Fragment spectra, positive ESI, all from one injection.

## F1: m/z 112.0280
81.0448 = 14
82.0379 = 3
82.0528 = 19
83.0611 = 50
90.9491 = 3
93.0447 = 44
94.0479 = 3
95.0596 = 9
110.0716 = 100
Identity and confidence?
No confident formula. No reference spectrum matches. Elutes at 13 s.

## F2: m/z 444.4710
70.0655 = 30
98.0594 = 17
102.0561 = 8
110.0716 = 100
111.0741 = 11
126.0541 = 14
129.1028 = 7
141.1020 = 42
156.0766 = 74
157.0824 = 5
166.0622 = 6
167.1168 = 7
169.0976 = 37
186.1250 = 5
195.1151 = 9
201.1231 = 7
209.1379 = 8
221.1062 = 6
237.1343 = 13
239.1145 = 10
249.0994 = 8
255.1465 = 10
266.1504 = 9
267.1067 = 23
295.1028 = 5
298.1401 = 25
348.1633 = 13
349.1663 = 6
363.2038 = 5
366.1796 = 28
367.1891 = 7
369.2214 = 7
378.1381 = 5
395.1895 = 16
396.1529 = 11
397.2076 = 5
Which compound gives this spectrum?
Fragments with one fitting formula: 156.0766 C6H10N3O2+, 129.1028 C6H13N2O+, 70.0655 C4H8N+. Commonly read as 70.0655 (proline immonium), though other structures fit. No confident formula. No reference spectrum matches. Elutes at 191 s.

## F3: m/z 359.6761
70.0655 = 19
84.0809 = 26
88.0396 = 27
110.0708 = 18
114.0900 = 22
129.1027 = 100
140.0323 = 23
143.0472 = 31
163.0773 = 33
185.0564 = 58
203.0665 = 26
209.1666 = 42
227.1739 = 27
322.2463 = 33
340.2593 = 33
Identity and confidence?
Fragments with one fitting formula: 129.1027 C6H13N2O+, 110.0708 C5H8N3+, 88.0396 C3H6NO2+, 84.0809 C5H10N+, 70.0655 C4H8N+. Commonly read as 110.0708 (histidine immonium), 84.0809 (lysine or pipecolate immonium), 70.0655 (proline immonium), though other structures fit. No confident formula. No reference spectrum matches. Elutes at 194 s.

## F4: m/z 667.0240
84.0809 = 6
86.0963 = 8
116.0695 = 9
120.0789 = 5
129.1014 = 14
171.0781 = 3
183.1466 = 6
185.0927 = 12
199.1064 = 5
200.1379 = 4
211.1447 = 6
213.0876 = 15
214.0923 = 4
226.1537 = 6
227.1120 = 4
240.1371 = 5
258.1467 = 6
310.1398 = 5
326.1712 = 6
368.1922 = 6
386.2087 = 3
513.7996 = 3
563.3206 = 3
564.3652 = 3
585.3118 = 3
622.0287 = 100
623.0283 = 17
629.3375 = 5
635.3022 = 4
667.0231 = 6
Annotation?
Fragments with one fitting formula: 86.0963 C5H12N+, 84.0809 C5H10N+. No confident formula. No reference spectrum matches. Elutes at 243 s.

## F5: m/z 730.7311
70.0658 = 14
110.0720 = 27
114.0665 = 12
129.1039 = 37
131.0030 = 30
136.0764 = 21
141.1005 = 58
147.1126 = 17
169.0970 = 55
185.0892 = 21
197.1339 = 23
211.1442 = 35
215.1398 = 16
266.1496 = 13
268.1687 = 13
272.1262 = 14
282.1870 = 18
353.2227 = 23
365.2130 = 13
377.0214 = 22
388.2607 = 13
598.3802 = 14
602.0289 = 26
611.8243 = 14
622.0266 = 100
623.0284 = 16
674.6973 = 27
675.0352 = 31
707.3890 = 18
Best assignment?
Fragments with one fitting formula: 147.1126 C6H15N2O2+, 136.0764 C8H10NO+, 70.0658 C4H8N+. Commonly read as 136.0764 (tyrosine immonium), though other structures fit. No confident formula. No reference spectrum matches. Elutes at 244 s.

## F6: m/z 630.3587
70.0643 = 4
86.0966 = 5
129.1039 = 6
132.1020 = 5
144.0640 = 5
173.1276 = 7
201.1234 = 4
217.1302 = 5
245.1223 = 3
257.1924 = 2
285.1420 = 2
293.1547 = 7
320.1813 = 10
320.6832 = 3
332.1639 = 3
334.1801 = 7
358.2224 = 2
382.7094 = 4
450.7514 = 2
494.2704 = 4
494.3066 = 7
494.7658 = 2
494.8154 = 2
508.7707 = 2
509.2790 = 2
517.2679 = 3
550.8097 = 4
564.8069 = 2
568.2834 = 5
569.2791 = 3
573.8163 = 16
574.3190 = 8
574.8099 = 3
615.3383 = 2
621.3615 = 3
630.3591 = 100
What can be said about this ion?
Fragments with one fitting formula: 132.1020 C6H14NO2+, 86.0966 C5H12N+. Commonly read as 86.0966 (leucine or isoleucine immonium), though other structures fit. No confident formula. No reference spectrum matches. Elutes at 268 s.

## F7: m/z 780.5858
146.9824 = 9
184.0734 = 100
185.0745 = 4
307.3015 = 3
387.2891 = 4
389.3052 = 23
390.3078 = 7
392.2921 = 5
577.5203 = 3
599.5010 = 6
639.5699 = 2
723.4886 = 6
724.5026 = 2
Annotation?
Best ion formula, uncertain: C43H84NNaO7P+. Class: Glycerophospholipids. This scan alone may not settle the call. Elutes at 563 s.
Peak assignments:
  146.9824 = C2H5NaO4P+
  389.3052 = C25H41O3+
  599.5010 = C37H68NaO4+

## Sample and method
Source given for the study: food metagenome
Mass spectrometer: maXis
Study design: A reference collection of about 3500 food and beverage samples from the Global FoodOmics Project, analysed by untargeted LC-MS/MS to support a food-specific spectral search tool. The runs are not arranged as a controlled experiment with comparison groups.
Material: food and beverage
Method: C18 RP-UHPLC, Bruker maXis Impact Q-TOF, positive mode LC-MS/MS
Extract: ethanol
Project: Global Foodomics dataset 3500
Keywords: food
Accession: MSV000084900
